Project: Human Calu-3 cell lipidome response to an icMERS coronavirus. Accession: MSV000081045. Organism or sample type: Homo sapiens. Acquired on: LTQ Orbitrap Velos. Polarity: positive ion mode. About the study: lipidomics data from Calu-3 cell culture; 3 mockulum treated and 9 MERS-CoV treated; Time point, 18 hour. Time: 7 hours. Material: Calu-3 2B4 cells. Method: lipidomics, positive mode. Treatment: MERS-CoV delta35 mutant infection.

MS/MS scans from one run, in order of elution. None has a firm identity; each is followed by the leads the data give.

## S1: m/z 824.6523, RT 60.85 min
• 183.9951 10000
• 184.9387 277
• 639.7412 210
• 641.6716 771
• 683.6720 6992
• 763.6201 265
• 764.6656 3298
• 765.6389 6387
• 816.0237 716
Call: Best ion formula, uncertain: C48H91NO7P+. A better scan would help confirm this. Confidence 0.51.
Peak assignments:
765.6389 = C46H88NO5P+•
683.6720 = C47H87O2+

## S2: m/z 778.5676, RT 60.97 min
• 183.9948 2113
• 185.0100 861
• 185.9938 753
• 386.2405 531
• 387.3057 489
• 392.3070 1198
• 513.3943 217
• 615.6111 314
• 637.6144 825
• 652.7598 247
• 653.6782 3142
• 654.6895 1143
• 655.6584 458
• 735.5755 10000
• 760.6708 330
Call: Best ion formula, uncertain: C43H82NNaO7P+. A better scan would help confirm this. Much of the strong signal is not assigned to this ion.

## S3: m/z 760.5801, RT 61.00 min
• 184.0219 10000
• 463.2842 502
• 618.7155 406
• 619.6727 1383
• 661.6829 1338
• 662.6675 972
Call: Best ion formula, uncertain: C42H83NO8P+. A better scan would help confirm this.

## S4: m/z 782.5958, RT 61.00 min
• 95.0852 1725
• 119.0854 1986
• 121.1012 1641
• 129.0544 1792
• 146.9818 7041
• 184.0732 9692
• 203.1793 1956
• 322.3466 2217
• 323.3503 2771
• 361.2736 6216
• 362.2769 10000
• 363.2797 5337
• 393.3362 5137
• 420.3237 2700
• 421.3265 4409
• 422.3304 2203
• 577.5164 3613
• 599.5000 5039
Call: By mass alone: 129.0544 C6H9O3+, 121.1012 C9H13+, 119.0854 C9H11+, 95.0852 C7H11+.

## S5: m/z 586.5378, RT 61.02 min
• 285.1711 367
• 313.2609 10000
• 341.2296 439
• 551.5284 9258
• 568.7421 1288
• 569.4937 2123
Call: Ion formula C35H72NO5+; adduct and structure open. Likely class: Glycerolipids. A better scan would help confirm this. Confidence 0.97.

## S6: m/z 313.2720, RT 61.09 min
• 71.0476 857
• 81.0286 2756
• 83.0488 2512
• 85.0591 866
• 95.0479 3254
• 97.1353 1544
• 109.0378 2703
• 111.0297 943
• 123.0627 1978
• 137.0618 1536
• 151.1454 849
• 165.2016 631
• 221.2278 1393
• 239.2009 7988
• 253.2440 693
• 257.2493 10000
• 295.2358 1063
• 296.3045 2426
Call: Best ion formula, uncertain: C19H37O3+.

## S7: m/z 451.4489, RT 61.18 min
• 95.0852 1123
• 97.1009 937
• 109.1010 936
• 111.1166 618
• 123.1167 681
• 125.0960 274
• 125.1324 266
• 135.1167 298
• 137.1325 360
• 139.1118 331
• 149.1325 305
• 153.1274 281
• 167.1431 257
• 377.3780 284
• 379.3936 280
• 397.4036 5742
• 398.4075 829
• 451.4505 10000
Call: Best ion formula, uncertain: C30H59O2+. Another ion of the same compound would help confirm this. Confidence 0.57.
Peak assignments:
451.4505 = precursor
397.4036 = C26H53O2+
379.3936 = C26H51O+
377.3780 = C26H49O+
167.1431 = C11H19O+
153.1274 = C10H17O+
149.1325 = C11H17+
139.1118 = C9H15O+
137.1325 = C10H17+
135.1167 = C10H15+
125.1324 = C9H17+
125.0960 = C8H13O+
123.1167 = C9H15+
111.1166 = C8H15+
109.1010 = C8H13+
97.1009 = C7H13+
95.0852 = C7H11+

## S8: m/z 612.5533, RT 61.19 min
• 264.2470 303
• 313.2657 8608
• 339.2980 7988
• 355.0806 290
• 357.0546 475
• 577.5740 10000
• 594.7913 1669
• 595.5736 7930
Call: Ion formula C37H74NO5+; adduct and structure open. A better scan would help confirm this. Much of the strong signal is not assigned to this ion.

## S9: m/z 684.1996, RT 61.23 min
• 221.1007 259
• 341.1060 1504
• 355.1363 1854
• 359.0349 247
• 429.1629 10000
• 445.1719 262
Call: Reads as siloxane background ion. A better scan would help confirm this. Confidence 0.93.

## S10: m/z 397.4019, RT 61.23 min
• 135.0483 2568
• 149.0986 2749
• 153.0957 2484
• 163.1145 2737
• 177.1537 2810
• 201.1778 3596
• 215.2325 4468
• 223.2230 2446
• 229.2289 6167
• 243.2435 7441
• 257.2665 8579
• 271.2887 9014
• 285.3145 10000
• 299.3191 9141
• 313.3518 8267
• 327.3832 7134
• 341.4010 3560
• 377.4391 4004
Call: Best ion formula, uncertain: C26H53O2+. Much of the strong signal is not assigned to this ion.

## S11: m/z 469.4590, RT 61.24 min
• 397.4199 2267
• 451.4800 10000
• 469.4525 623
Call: Best ion formula, uncertain: C30H61O3+. A better scan would help confirm this. Much of the strong signal is not assigned to this ion.

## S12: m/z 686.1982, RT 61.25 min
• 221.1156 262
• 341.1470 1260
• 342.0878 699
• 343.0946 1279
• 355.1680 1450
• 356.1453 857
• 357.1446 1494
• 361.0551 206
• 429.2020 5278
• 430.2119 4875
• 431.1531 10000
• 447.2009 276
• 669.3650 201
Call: Reads as siloxane background ion. A better scan would help confirm this. Confidence 0.93.

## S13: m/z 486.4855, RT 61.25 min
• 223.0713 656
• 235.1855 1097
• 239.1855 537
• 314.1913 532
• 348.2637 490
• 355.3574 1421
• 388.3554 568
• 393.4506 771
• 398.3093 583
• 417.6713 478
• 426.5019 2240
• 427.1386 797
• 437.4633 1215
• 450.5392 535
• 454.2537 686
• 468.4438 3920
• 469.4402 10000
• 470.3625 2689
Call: Best ion formula, uncertain: C30H64NO3+. A better scan would help confirm this.

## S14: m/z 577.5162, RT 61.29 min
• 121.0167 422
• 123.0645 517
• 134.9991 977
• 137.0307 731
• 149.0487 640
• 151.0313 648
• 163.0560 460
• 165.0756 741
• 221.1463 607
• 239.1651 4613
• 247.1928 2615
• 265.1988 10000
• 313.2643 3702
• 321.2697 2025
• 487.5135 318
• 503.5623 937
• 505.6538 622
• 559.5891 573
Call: Best ion formula, uncertain: C37H69O4+. A better scan would help confirm this.

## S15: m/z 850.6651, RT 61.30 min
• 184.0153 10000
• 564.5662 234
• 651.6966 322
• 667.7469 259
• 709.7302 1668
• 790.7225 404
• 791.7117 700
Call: Tentatively the lipid PC 42:3 (C50H94NO8P, [M+H-H2O]+). A better scan would help confirm this. Confidence 0.67.
Peak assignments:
184.0153 = C7H7NO3P+

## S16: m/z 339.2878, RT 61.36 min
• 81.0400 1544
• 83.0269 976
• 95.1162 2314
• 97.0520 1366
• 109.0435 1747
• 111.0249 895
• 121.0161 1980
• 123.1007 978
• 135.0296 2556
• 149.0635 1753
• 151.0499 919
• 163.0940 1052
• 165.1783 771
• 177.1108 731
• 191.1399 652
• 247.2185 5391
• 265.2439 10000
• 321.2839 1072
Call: Best ion formula, uncertain: C21H39O3+. A better scan would help confirm this. Much of the strong signal is not assigned to this ion.

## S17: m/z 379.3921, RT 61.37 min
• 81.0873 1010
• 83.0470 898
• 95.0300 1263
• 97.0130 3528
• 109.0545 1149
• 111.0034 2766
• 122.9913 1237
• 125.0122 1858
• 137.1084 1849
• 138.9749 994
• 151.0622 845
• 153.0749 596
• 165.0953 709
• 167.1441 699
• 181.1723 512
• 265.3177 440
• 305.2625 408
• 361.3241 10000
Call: Ion formula C26H51O+; adduct and structure open. A better scan would help confirm this. Much of the strong signal is not assigned to this ion.

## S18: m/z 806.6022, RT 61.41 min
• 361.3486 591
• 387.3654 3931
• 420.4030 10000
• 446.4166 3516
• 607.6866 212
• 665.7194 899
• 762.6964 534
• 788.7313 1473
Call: Ion formula C47H85NO7P+; adduct and structure open. A better scan would help confirm this. Much of the strong signal is not assigned to this ion.

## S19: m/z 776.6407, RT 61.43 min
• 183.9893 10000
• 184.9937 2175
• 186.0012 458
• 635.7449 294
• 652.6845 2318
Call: Best ion formula, uncertain: C44H89NO7P+. What was isolated is the M+2 isotope of that ion.

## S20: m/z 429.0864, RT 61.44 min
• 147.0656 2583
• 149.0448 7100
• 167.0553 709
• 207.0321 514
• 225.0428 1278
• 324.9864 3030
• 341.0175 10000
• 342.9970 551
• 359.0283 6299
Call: Reads as siloxane background ion. Confidence 0.95.

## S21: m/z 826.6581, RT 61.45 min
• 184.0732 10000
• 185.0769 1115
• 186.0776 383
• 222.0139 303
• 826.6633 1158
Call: Tentatively the lipid PC O-40:4 (C48H90NO7P, [M+H]+). What was isolated is the M+2 isotope of that ion. Confidence 0.61.

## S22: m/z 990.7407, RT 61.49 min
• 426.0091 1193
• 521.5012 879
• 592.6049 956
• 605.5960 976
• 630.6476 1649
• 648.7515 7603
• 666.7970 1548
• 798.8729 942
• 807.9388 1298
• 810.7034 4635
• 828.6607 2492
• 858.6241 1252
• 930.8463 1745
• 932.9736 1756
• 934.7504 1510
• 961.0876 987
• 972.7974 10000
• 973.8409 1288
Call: Best ion formula, uncertain: C54H104NO14+. Another ion of the same compound would help confirm this.

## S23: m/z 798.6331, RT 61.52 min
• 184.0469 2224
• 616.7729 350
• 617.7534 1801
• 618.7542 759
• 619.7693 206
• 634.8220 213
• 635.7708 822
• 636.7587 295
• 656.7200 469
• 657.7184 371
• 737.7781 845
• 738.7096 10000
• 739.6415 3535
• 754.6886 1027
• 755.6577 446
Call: Best ion formula, uncertain: C46H89NO7P+. A better scan would help confirm this. Much of the strong signal is not assigned to this ion.

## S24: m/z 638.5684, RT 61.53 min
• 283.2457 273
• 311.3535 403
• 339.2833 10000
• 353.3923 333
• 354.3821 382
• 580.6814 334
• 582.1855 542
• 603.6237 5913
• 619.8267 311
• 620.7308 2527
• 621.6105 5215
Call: Best ion formula, uncertain: C39H76NO5+. Much of the strong signal is not assigned to this ion.

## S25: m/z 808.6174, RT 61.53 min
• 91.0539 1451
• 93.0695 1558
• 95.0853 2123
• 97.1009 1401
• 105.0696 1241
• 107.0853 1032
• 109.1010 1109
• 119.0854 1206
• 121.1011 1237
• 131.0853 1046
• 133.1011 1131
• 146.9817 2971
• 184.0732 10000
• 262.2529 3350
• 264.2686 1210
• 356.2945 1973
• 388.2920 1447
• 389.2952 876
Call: Best ion formula, uncertain: C47H87NO7P+. Confidence 0.51.
Peak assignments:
356.2945 = C24H38NO+
264.2686 = C18H34N+
262.2529 = C18H32N+
184.0732 = C5H15NO4P+
133.1011 = C10H13+
131.0853 = C10H11+
121.1011 = C9H13+
119.0854 = C9H11+
109.1010 = C8H13+
107.0853 = C8H11+
105.0696 = C8H9+
97.1009 = C7H13+
95.0853 = C7H11+
93.0695 = C7H9+
91.0539 = C7H7+
